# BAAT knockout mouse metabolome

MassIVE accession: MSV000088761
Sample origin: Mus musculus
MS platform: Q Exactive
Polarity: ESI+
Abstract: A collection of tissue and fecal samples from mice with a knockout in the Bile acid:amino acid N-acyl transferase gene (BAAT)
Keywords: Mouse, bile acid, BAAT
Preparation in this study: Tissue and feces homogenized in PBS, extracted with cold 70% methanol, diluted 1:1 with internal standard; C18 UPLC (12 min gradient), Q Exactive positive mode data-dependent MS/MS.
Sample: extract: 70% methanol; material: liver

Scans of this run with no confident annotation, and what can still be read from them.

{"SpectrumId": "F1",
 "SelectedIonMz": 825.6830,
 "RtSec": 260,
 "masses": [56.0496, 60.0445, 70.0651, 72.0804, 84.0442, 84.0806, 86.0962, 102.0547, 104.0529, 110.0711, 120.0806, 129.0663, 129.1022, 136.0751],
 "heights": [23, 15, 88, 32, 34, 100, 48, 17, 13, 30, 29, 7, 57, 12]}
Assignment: Low-mass fragments fit 110.0711 C5H8N3+, 102.0547 C4H8NO2+, 86.0962 C5H12N+, 84.0806 C5H10N+, 84.0442 C4H6NO+, 72.0804 C4H10N+, 70.0651 C4H8N+, 56.0496 C3H6N+. Often a marker: 110.0711 (histidine immonium), 86.0962 (leucine or isoleucine immonium), 84.0806 (lysine or pipecolate immonium); isomers are possible.

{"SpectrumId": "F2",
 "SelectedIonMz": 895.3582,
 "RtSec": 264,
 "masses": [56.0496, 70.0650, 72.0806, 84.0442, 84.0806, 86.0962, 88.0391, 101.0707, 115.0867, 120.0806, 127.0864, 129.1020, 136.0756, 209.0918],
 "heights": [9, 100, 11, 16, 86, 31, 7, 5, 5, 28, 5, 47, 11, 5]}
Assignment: Low-mass fragments fit 127.0864 C6H11N2O+, 88.0391 C3H6NO2+, 86.0962 C5H12N+, 84.0806 C5H10N+, 84.0442 C4H6NO+, 72.0806 C4H10N+, 70.0650 C4H8N+, 56.0496 C3H6N+. Often a marker: 86.0962 (leucine or isoleucine immonium), 84.0806 (lysine or pipecolate immonium), 84.0442 (glutamate or glutamine fragment); isomers are possible.

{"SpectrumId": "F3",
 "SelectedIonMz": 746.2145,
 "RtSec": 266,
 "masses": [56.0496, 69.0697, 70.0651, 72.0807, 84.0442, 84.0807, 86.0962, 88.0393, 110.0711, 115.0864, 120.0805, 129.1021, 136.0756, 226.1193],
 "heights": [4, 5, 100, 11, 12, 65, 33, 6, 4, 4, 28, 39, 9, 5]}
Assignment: Low-mass fragments fit 88.0393 C3H6NO2+, 86.0962 C5H12N+, 84.0807 C5H10N+, 84.0442 C4H6NO+, 72.0807 C4H10N+, 70.0651 C4H8N+, 69.0697 C5H9+. Often a marker: 86.0962 (leucine or isoleucine immonium), 84.0807 (lysine or pipecolate immonium), 70.0651 (proline immonium); isomers are possible.

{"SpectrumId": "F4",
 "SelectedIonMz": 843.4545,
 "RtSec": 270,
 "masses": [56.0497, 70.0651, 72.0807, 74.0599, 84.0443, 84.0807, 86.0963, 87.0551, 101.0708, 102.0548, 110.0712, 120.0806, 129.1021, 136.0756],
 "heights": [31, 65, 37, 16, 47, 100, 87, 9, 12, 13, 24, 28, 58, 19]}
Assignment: Low-mass fragments fit 110.0712 C5H8N3+, 86.0963 C5H12N+, 84.0807 C5H10N+, 84.0443 C4H6NO+, 74.0599 C3H8NO+, 72.0807 C4H10N+, 70.0651 C4H8N+, 56.0497 C3H6N+. Often a marker: 110.0712 (histidine immonium), 86.0963 (leucine or isoleucine immonium), 84.0807 (lysine or pipecolate immonium); isomers are possible.

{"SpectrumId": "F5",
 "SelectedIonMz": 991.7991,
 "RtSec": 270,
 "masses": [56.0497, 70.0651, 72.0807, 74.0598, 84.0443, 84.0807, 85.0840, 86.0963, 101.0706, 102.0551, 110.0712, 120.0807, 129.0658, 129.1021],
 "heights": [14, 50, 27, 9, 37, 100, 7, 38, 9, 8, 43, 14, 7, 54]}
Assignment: Low-mass fragments fit 110.0712 C5H8N3+, 86.0963 C5H12N+, 84.0807 C5H10N+, 84.0443 C4H6NO+, 74.0598 C3H8NO+, 72.0807 C4H10N+, 70.0651 C4H8N+, 56.0497 C3H6N+. Often a marker: 110.0712 (histidine immonium), 86.0963 (leucine or isoleucine immonium), 84.0807 (lysine or pipecolate immonium); isomers are possible.

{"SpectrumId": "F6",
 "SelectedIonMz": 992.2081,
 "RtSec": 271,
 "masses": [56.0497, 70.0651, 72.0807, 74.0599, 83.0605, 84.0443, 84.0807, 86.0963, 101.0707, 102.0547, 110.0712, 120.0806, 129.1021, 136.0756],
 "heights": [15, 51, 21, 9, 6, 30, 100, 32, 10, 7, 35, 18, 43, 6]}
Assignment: Low-mass fragments fit 110.0712 C5H8N3+, 101.0707 C4H9N2O+, 86.0963 C5H12N+, 84.0807 C5H10N+, 84.0443 C4H6NO+, 72.0807 C4H10N+, 70.0651 C4H8N+, 56.0497 C3H6N+. Often a marker: 110.0712 (histidine immonium), 86.0963 (leucine or isoleucine immonium), 84.0807 (lysine or pipecolate immonium); isomers are possible.

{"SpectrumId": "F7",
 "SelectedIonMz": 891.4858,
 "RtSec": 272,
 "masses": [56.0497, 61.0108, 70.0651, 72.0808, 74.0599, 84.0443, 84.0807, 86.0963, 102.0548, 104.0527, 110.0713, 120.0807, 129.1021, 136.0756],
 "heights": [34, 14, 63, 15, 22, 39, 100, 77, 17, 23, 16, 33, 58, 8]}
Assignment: Tentative composition C46H65N8O10+. What was isolated is the M+2 isotope of that ion.

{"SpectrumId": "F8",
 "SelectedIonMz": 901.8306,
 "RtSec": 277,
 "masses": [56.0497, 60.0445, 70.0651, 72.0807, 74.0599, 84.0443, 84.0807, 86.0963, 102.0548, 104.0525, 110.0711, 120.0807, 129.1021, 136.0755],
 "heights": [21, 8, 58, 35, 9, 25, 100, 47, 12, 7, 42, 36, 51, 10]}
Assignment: Low-mass fragments fit 110.0711 C5H8N3+, 102.0548 C4H8NO2+, 86.0963 C5H12N+, 84.0807 C5H10N+, 84.0443 C4H6NO+, 72.0807 C4H10N+, 70.0651 C4H8N+, 56.0497 C3H6N+. Often a marker: 110.0711 (histidine immonium), 86.0963 (leucine or isoleucine immonium), 84.0807 (lysine or pipecolate immonium); isomers are possible.

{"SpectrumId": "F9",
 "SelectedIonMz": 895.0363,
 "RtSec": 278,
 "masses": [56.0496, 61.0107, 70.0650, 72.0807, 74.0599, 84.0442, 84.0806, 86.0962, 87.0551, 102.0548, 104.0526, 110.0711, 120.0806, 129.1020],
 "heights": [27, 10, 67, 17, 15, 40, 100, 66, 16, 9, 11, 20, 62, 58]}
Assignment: Low-mass fragments fit 110.0711 C5H8N3+, 87.0551 C3H7N2O+, 86.0962 C5H12N+, 84.0806 C5H10N+, 84.0442 C4H6NO+, 72.0807 C4H10N+, 70.0650 C4H8N+, 56.0496 C3H6N+. Often a marker: 110.0711 (histidine immonium), 86.0962 (leucine or isoleucine immonium), 84.0806 (lysine or pipecolate immonium); isomers are possible.

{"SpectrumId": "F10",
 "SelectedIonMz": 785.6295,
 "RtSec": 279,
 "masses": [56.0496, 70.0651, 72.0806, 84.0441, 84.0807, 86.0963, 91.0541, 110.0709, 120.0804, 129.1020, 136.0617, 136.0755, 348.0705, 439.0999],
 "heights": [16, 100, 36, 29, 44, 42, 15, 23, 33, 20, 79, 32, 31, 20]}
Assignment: Low-mass fragments fit 136.0617 C5H6N5+, 110.0709 C5H8N3+, 86.0963 C5H12N+, 84.0807 C5H10N+, 84.0441 C4H6NO+, 72.0806 C4H10N+, 70.0651 C4H8N+, 56.0496 C3H6N+. Often a marker: 136.0617 (protonated adenine), 110.0709 (histidine immonium), 84.0807 (lysine or pipecolate immonium); isomers are possible.

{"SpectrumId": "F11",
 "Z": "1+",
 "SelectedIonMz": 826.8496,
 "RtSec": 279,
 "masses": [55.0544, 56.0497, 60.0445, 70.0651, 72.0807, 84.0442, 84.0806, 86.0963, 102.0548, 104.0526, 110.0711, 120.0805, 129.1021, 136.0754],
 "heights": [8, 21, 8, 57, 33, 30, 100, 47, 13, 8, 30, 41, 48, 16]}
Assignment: Low-mass fragments fit 110.0711 C5H8N3+, 102.0548 C4H8NO2+, 86.0963 C5H12N+, 84.0806 C5H10N+, 84.0442 C4H6NO+, 72.0807 C4H10N+, 70.0651 C4H8N+, 56.0497 C3H6N+. Often a marker: 110.0711 (histidine immonium), 86.0963 (leucine or isoleucine immonium), 84.0806 (lysine or pipecolate immonium); isomers are possible.

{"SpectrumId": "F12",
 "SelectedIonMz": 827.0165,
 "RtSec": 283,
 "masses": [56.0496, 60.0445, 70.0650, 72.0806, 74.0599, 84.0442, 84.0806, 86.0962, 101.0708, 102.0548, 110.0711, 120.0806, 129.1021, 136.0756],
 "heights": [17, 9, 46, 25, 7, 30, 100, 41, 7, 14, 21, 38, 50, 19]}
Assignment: Low-mass fragments fit 110.0711 C5H8N3+, 102.0548 C4H8NO2+, 86.0962 C5H12N+, 84.0806 C5H10N+, 84.0442 C4H6NO+, 72.0806 C4H10N+, 70.0650 C4H8N+, 56.0496 C3H6N+. Often a marker: 110.0711 (histidine immonium), 86.0962 (leucine or isoleucine immonium), 84.0806 (lysine or pipecolate immonium); isomers are possible.

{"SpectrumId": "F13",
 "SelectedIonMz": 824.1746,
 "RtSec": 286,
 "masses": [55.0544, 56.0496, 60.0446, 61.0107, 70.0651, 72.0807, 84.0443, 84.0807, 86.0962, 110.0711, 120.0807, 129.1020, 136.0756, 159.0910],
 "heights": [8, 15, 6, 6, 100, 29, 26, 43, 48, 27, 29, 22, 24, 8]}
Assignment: Low-mass fragments fit 110.0711 C5H8N3+, 86.0962 C5H12N+, 84.0807 C5H10N+, 84.0443 C4H6NO+, 72.0807 C4H10N+, 70.0651 C4H8N+, 56.0496 C3H6N+, 55.0544 C4H7+. Often a marker: 110.0711 (histidine immonium), 86.0962 (leucine or isoleucine immonium), 84.0807 (lysine or pipecolate immonium); isomers are possible.

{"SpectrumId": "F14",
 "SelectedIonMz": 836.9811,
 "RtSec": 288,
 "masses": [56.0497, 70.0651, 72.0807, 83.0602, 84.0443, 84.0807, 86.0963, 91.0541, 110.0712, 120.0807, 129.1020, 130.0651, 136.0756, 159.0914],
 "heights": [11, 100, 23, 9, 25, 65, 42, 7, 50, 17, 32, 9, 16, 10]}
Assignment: Low-mass fragments fit 159.0914 C10H11N2+, 110.0712 C5H8N3+, 86.0963 C5H12N+, 84.0807 C5H10N+, 84.0443 C4H6NO+, 72.0807 C4H10N+, 70.0651 C4H8N+, 56.0497 C3H6N+. Often a marker: 110.0712 (histidine immonium), 86.0963 (leucine or isoleucine immonium), 84.0807 (lysine or pipecolate immonium); isomers are possible.

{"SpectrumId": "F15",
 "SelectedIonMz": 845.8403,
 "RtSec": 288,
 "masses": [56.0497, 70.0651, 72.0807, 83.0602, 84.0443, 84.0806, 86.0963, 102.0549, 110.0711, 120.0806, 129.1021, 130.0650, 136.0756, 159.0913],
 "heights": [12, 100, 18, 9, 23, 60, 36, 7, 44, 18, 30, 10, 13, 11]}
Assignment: Low-mass fragments fit 159.0913 C10H11N2+, 110.0711 C5H8N3+, 86.0963 C5H12N+, 84.0806 C5H10N+, 84.0443 C4H6NO+, 72.0807 C4H10N+, 70.0651 C4H8N+, 56.0497 C3H6N+. Often a marker: 110.0711 (histidine immonium), 86.0963 (leucine or isoleucine immonium), 84.0806 (lysine or pipecolate immonium); isomers are possible.

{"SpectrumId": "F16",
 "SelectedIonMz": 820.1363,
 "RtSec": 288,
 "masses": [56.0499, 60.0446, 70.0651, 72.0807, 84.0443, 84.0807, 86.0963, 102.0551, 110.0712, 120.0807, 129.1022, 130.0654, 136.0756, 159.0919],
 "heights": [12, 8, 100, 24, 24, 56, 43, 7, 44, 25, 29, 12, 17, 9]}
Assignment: Low-mass fragments fit 130.0654 C9H8N+, 110.0712 C5H8N3+, 86.0963 C5H12N+, 84.0807 C5H10N+, 84.0443 C4H6NO+, 72.0807 C4H10N+, 70.0651 C4H8N+, 56.0499 C3H6N+. Often a marker: 110.0712 (histidine immonium), 86.0963 (leucine or isoleucine immonium), 84.0807 (lysine or pipecolate immonium); isomers are possible.

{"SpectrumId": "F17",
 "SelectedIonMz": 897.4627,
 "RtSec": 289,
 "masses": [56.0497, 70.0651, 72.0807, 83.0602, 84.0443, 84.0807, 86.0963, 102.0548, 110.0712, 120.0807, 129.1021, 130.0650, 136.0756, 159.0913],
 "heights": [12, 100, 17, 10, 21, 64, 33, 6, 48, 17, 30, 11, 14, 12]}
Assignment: Low-mass fragments fit 159.0913 C10H11N2+, 110.0712 C5H8N3+, 86.0963 C5H12N+, 84.0807 C5H10N+, 84.0443 C4H6NO+, 72.0807 C4H10N+, 70.0651 C4H8N+, 56.0497 C3H6N+. Often a marker: 110.0712 (histidine immonium), 86.0963 (leucine or isoleucine immonium), 84.0807 (lysine or pipecolate immonium); isomers are possible.

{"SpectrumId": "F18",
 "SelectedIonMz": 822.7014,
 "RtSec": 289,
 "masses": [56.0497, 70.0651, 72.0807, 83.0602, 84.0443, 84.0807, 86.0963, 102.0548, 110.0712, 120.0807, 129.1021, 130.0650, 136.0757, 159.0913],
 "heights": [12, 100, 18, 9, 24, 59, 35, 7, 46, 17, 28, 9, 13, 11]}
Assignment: Low-mass fragments fit 159.0913 C10H11N2+, 110.0712 C5H8N3+, 86.0963 C5H12N+, 84.0807 C5H10N+, 84.0443 C4H6NO+, 72.0807 C4H10N+, 70.0651 C4H8N+, 56.0497 C3H6N+. Often a marker: 110.0712 (histidine immonium), 86.0963 (leucine or isoleucine immonium), 84.0807 (lysine or pipecolate immonium); isomers are possible.

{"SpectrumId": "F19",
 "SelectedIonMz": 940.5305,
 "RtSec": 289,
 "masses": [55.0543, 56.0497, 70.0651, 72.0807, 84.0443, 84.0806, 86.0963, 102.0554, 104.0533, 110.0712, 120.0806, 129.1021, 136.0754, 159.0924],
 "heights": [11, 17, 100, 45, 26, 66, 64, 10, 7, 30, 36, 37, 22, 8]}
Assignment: Low-mass fragments fit 110.0712 C5H8N3+, 86.0963 C5H12N+, 84.0806 C5H10N+, 84.0443 C4H6NO+, 72.0807 C4H10N+, 70.0651 C4H8N+, 56.0497 C3H6N+, 55.0543 C4H7+. Often a marker: 110.0712 (histidine immonium), 86.0963 (leucine or isoleucine immonium), 84.0806 (lysine or pipecolate immonium); isomers are possible.

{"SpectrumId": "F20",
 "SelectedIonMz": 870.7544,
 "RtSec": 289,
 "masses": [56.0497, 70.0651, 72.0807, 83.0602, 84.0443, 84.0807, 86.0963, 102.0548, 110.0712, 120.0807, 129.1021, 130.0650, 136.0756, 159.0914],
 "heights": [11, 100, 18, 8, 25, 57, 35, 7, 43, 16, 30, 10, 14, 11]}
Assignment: Low-mass fragments fit 159.0914 C10H11N2+, 110.0712 C5H8N3+, 86.0963 C5H12N+, 84.0807 C5H10N+, 84.0443 C4H6NO+, 72.0807 C4H10N+, 70.0651 C4H8N+, 56.0497 C3H6N+. Often a marker: 110.0712 (histidine immonium), 86.0963 (leucine or isoleucine immonium), 84.0807 (lysine or pipecolate immonium); isomers are possible.

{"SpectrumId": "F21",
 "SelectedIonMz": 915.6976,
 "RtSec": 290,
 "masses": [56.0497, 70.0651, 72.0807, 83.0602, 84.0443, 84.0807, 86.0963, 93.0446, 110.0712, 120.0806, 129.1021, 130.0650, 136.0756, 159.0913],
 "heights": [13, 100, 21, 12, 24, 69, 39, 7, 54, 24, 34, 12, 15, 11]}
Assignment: Low-mass fragments fit 130.0650 C9H8N+, 110.0712 C5H8N3+, 86.0963 C5H12N+, 84.0807 C5H10N+, 84.0443 C4H6NO+, 72.0807 C4H10N+, 70.0651 C4H8N+, 56.0497 C3H6N+. Often a marker: 110.0712 (histidine immonium), 86.0963 (leucine or isoleucine immonium), 84.0807 (lysine or pipecolate immonium); isomers are possible.

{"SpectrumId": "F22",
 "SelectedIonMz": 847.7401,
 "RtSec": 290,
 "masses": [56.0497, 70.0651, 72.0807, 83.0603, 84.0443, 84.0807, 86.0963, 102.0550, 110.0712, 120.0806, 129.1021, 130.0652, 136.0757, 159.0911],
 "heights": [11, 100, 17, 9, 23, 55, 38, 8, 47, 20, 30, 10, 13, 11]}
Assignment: Low-mass fragments fit 159.0911 C10H11N2+, 110.0712 C5H8N3+, 86.0963 C5H12N+, 84.0807 C5H10N+, 84.0443 C4H6NO+, 72.0807 C4H10N+, 70.0651 C4H8N+, 56.0497 C3H6N+. Often a marker: 110.0712 (histidine immonium), 86.0963 (leucine or isoleucine immonium), 84.0807 (lysine or pipecolate immonium); isomers are possible.

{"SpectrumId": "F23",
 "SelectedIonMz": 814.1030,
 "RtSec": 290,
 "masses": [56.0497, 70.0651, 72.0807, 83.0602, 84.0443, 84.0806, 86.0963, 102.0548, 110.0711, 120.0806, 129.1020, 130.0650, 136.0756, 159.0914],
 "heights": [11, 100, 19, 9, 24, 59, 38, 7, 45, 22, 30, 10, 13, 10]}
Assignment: Low-mass fragments fit 130.0650 C9H8N+, 110.0711 C5H8N3+, 86.0963 C5H12N+, 84.0806 C5H10N+, 84.0443 C4H6NO+, 72.0807 C4H10N+, 70.0651 C4H8N+, 56.0497 C3H6N+. Often a marker: 110.0711 (histidine immonium), 86.0963 (leucine or isoleucine immonium), 84.0806 (lysine or pipecolate immonium); isomers are possible.

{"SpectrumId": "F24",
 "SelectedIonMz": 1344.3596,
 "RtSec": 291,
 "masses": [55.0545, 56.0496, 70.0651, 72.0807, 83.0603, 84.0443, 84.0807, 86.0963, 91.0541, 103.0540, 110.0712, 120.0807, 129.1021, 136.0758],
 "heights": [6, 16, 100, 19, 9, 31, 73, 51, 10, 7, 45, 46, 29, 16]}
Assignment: Low-mass fragments fit 110.0712 C5H8N3+, 91.0541 C7H7+, 86.0963 C5H12N+, 84.0807 C5H10N+, 84.0443 C4H6NO+, 72.0807 C4H10N+, 70.0651 C4H8N+, 56.0496 C3H6N+. Often a marker: 110.0712 (histidine immonium), 86.0963 (leucine or isoleucine immonium), 84.0807 (lysine or pipecolate immonium); isomers are possible.

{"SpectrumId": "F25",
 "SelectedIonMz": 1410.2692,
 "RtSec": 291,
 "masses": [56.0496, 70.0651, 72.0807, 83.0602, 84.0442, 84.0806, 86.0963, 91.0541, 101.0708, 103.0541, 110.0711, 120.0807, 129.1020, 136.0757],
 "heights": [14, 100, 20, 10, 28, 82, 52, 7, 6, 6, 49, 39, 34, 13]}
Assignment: Low-mass fragments fit 110.0711 C5H8N3+, 86.0963 C5H12N+, 84.0806 C5H10N+, 84.0442 C4H6NO+, 83.0602 C4H7N2+, 72.0807 C4H10N+, 70.0651 C4H8N+, 56.0496 C3H6N+. Often a marker: 110.0711 (histidine immonium), 86.0963 (leucine or isoleucine immonium), 84.0806 (lysine or pipecolate immonium); isomers are possible.

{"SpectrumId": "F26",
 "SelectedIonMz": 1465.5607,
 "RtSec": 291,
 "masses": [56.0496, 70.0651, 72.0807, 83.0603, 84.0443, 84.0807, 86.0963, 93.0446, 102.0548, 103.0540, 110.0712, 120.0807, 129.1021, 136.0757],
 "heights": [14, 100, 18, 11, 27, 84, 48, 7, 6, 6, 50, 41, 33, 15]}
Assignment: Low-mass fragments fit 110.0712 C5H8N3+, 86.0963 C5H12N+, 84.0807 C5H10N+, 84.0443 C4H6NO+, 83.0603 C4H7N2+, 72.0807 C4H10N+, 70.0651 C4H8N+, 56.0496 C3H6N+. Often a marker: 110.0712 (histidine immonium), 86.0963 (leucine or isoleucine immonium), 84.0807 (lysine or pipecolate immonium); isomers are possible.

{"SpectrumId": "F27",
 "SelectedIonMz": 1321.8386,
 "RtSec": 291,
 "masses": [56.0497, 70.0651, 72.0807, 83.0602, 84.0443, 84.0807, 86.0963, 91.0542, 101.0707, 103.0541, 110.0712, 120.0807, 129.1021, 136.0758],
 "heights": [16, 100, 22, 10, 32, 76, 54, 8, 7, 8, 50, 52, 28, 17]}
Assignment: Low-mass fragments fit 110.0712 C5H8N3+, 86.0963 C5H12N+, 84.0807 C5H10N+, 84.0443 C4H6NO+, 83.0602 C4H7N2+, 72.0807 C4H10N+, 70.0651 C4H8N+, 56.0497 C3H6N+. Often a marker: 110.0712 (histidine immonium), 86.0963 (leucine or isoleucine immonium), 84.0807 (lysine or pipecolate immonium); isomers are possible.

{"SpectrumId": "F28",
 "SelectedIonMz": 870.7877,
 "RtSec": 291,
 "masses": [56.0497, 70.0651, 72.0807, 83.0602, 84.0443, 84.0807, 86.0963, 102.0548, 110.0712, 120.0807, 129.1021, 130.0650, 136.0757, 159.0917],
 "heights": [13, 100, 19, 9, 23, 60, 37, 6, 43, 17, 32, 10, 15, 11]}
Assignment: Low-mass fragments fit 159.0917 C10H11N2+, 110.0712 C5H8N3+, 86.0963 C5H12N+, 84.0807 C5H10N+, 84.0443 C4H6NO+, 72.0807 C4H10N+, 70.0651 C4H8N+, 56.0497 C3H6N+. Often a marker: 110.0712 (histidine immonium), 86.0963 (leucine or isoleucine immonium), 84.0807 (lysine or pipecolate immonium); isomers are possible.

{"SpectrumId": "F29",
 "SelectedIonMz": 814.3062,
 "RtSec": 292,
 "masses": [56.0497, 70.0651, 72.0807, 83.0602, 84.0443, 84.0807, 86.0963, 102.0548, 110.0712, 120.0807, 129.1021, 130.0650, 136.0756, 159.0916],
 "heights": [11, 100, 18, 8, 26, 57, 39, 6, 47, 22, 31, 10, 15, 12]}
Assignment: Low-mass fragments fit 159.0916 C10H11N2+, 110.0712 C5H8N3+, 86.0963 C5H12N+, 84.0807 C5H10N+, 84.0443 C4H6NO+, 72.0807 C4H10N+, 70.0651 C4H8N+, 56.0497 C3H6N+. Often a marker: 110.0712 (histidine immonium), 86.0963 (leucine or isoleucine immonium), 84.0807 (lysine or pipecolate immonium); isomers are possible.
